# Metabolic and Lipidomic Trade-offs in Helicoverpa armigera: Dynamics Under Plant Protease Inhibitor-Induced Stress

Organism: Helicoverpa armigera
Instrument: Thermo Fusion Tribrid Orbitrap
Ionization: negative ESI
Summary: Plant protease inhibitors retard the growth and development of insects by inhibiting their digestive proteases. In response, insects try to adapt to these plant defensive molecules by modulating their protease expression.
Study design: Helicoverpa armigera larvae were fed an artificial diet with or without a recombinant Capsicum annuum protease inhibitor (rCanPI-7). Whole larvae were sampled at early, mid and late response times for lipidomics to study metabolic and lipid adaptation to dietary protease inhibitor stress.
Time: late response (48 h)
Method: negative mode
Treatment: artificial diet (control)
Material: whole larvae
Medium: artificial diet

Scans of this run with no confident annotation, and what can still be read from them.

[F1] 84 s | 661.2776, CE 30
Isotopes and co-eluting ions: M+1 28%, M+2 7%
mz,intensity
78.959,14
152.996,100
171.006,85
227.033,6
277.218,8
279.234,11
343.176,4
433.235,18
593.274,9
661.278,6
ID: Ranked ion formulas (unconfirmed): C34H46O11P- (92% of fragment height).

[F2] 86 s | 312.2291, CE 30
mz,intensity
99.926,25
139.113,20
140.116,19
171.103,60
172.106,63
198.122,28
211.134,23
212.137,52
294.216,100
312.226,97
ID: Ion formula probably C18H31O4-. The selected precursor is its M+1 isotope peak.

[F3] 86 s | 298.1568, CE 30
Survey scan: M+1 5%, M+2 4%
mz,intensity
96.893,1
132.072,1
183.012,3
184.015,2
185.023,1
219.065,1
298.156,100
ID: Composition C16H25O3S-; not identified further. The selected precursor is its M+1 isotope peak.

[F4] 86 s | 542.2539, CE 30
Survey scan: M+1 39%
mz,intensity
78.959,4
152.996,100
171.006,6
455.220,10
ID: A weak lead: LPS 20:5, C26H42NO9P, [M-H]-.
Annotated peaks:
152.996: C3H6O5P-
171.006: C3H8O6P-
455.220: C23H36O7P- (loss of C3H5NO2)

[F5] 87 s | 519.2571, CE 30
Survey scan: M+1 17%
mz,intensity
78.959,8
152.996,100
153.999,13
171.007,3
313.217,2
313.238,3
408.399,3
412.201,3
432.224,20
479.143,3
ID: Likely the lipid LPS 18:3 (C24H42NO9P, [M-H]-). The selected precursor is its M+1 isotope peak.

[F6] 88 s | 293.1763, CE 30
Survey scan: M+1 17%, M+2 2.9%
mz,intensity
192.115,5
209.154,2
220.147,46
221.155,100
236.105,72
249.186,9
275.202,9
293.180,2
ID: Ranked ion formulas (unconfirmed): C17H25O4- (85% of fragment height). Assuming C17H25O4-: fragment formulas: 249.186 C16H25O2-, 221.155 C14H21O2-. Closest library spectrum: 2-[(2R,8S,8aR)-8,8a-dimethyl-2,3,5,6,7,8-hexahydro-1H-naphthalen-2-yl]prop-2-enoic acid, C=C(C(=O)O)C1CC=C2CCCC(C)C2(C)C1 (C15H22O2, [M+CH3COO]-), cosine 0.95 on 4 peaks; too weak to name it.

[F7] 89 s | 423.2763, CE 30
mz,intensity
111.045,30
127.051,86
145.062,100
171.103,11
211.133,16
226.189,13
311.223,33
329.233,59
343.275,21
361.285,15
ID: Ion formula probably C24H39O6-. A better scan would help confirm this. Some main peaks are unassigned, so the spectrum may be mixed. The spectrum may be mixed.

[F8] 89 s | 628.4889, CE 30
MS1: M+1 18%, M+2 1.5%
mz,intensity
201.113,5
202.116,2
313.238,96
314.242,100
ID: Composition C36H67O8-; not identified further. The selected precursor is its M+1 isotope peak.

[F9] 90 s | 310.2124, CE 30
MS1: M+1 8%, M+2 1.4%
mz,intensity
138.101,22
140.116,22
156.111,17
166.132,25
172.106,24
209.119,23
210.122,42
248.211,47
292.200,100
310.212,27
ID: Ion formula probably C18H29O4-. The selected precursor is its M+1 isotope peak.

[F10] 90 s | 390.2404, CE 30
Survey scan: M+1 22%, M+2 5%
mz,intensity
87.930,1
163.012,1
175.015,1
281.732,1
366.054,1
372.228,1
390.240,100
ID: Ion formula probably C21H32N3O4-. A better scan would help confirm this.

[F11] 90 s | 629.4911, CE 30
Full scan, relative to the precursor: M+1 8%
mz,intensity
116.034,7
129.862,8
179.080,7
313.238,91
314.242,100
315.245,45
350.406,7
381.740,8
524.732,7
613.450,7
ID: Ion formula probably C36H67O8-. The selected precursor is its M+2 isotope peak.

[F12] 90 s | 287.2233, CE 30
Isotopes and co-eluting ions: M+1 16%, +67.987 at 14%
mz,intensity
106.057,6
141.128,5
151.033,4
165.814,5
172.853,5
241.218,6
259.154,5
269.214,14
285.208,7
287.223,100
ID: Composition C16H31O4-; not identified further.

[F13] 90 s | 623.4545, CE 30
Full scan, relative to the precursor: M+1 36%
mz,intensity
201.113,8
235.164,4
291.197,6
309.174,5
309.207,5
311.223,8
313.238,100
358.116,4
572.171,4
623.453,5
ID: Ion formula probably C36H63O8-. Class: Fatty Acyls.
Annotated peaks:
201.113: C10H17O4-
291.197: C18H27O3-
309.207: C18H29O4-
311.223: C18H31O4-
313.238: C18H33O4-
623.453: C36H63O8- (precursor)

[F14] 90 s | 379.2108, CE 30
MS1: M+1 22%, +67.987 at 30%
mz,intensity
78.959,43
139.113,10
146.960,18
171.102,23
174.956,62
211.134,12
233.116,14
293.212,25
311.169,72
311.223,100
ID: Composition C19H32NaO6-; not identified further. This ion alone may not settle the call. Some main peaks are unassigned, so the spectrum may be mixed.

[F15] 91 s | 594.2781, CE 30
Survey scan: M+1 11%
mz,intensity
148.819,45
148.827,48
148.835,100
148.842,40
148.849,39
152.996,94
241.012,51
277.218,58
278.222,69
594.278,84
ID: Composition C27H46O12P-; not identified further. The selected precursor is its M+1 isotope peak.

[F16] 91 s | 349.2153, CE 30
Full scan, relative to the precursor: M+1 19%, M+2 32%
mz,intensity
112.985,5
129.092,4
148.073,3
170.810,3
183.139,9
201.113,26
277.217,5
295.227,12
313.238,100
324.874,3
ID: A weak lead: FA 18:1;O2, C18H34O4, [M+Cl]-.
Annotated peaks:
183.139: C11H19O2-
201.113: C10H17O4-
277.217: C18H29O2- (loss of H5ClO2)
295.227: C18H31O3- (loss of H3ClO)
313.238: C18H33O4- (loss of HCl)

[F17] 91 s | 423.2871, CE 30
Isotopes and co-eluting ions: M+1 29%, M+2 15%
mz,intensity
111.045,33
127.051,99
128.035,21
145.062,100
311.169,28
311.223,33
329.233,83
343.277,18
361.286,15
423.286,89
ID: Likely formula C23H40N2O5 ([M-H]-, ion C23H39N2O5-). Class: Carboxylic acids and derivatives.
Annotated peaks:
111.045: C6H7O2-
127.051: C5H7N2O2-
128.035: C5H6NO3-
145.062: C5H9N2O3-
311.223: C18H31O4-
329.233: C18H33O5- (loss of C5H6N2)
343.277: C22H35N2O- (loss of CH4O4)
361.286: C22H37N2O2- (loss of CH2O3)
423.286: C23H39N2O5- (precursor)

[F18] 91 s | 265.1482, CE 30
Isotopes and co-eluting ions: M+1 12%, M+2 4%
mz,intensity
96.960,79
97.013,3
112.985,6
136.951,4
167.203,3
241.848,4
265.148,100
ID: [M-H]- of C12H26O4S; a weak lead is Dodecyl sulfate, CCCCCCCCCCCCOS(=O)(=O)O or something close to it. Class: Organic sulfuric acids and derivatives.
Ranked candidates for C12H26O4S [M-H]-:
Dodecyl sulfate, CCCCCCCCCCCCOS(=O)(=O)O: 0.52
dodecan-5-yl hydrogen sulfate, CCCCCCCC(CCCC)OS(=O)(=O)O: 0.03
none of these: 0.45
Annotated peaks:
96.960: HO4S-
265.148: C12H25O4S- (precursor)

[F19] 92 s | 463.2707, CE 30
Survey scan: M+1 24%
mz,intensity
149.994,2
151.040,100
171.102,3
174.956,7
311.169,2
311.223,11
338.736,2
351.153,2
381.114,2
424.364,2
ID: Likely formula C26H40O7 ([M-H]-, ion C26H39O7-).
Annotated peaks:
151.040: C8H7O3-
311.223: C18H31O4-

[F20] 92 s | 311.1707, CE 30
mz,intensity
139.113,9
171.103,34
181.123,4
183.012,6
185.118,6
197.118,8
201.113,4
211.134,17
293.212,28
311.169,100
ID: Ion formula probably C17H27O3S-. The spectrum may be mixed.
Annotated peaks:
139.113: C9H15O-
171.103: C9H15O3-
181.123: C11H17O2-
183.012: C8H7O3S-
185.118: C10H17O3-
197.118: C11H17O3-
211.134: C12H19O3-
311.169: C17H27O3S- (precursor)

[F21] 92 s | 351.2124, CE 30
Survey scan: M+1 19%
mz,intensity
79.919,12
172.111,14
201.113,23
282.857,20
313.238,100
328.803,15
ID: Ion formula probably C18H34ClO4-. The selected precursor is its M+2 isotope peak.

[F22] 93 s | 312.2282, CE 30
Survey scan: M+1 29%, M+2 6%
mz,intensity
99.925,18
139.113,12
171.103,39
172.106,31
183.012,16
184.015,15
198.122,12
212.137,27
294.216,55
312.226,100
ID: Ion formula probably C18H31O4-. The selected precursor is its M+1 isotope peak.

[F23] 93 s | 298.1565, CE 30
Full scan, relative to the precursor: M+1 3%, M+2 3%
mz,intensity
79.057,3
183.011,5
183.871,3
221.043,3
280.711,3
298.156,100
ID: Composition C16H25O3S-; not identified further. The selected precursor is its M+1 isotope peak.

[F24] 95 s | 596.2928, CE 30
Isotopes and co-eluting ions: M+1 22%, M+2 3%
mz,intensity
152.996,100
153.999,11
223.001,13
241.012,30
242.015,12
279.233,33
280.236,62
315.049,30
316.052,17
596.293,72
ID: Composition C27H48O12P-; not identified further. Class: Glycerophospholipids. The selected precursor is its M+1 isotope peak.

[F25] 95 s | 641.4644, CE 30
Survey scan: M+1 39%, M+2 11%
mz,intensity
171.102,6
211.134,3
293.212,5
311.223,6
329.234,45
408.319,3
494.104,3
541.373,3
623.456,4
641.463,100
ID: Ion formula probably C36H65O9-.
Annotated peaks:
171.102: C9H15O3-
211.134: C12H19O3-
293.212: C18H29O3-
311.223: C18H31O4-
329.234: C18H33O5-
541.373: C30H53O8-
623.456: C36H63O8- (loss of H2O)
641.463: C36H65O9- (precursor)

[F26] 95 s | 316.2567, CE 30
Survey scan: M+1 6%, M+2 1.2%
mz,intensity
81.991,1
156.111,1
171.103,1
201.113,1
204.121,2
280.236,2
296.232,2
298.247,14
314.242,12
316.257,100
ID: Ion formula probably C18H35O4-. The selected precursor is its M+1 isotope peak.

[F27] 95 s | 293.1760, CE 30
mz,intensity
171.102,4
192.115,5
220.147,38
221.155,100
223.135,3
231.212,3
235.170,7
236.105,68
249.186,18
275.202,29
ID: Ranked ion formulas (unconfirmed): C17H25O4- (77% of fragment height). Assuming C17H25O4-: fragment formulas: 249.186 C16H25O2-, 235.170 C15H23O2-, 221.155 C14H21O2-. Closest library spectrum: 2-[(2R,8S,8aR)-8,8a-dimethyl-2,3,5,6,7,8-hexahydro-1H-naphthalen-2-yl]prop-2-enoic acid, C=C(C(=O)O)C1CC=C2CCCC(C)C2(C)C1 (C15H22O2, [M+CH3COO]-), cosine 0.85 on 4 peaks; too weak to name it. The spectrum may be mixed.

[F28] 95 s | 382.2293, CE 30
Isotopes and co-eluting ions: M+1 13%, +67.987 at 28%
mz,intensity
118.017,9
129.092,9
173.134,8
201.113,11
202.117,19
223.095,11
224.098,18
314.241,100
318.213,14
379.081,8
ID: Mass differences fit CH2O2 + H2O to 318.213.

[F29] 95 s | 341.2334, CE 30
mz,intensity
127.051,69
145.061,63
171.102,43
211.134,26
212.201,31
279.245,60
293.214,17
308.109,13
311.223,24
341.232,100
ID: Composition C19H33O5-; not identified further. This ion alone may not settle the call. Some main peaks are unassigned, so the spectrum may be mixed. The spectrum may be mixed.

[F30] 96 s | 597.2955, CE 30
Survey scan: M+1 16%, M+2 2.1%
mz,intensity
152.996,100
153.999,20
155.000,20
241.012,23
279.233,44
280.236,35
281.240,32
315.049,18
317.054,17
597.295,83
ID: A weak lead: LPI 18:2, C27H49O12P, [M-H]-. The selected precursor is its M+2 isotope peak.
